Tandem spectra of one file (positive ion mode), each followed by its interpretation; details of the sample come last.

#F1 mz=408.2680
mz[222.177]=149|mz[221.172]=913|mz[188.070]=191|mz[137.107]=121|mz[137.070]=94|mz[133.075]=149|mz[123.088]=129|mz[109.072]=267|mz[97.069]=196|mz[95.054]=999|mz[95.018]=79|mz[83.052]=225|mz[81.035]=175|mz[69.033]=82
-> No confident match or formula. RT = 5.8 min

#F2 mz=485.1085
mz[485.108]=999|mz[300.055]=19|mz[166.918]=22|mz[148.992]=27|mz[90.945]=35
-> Best ion formula, uncertain: C22H22NaO11+. This scan alone may not settle the call. RT = 6.4 min

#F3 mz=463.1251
mz[355.061]=132|mz[301.047]=167|mz[300.051]=291|mz[299.050]=999|mz[284.998]=148|mz[282.039]=84|mz[281.038]=373|mz[227.020]=95 "C9H7O7+"|mz[226.026]=170|mz[225.026]=859 "C6H9O9+"|mz[224.046]=136|mz[223.046]=646 "C7H11O8+"|mz[207.013]=251 "C6H7O8+"|mz[167.032]=84 "C8H7O4+"
-> Best ion formula, uncertain: C22H23O11+. Another ion of the same compound would help confirm this. RT = 6.4 min

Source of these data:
Organism listed for the study: Rivulariaceae
Mass spectrometer: maXis
Method: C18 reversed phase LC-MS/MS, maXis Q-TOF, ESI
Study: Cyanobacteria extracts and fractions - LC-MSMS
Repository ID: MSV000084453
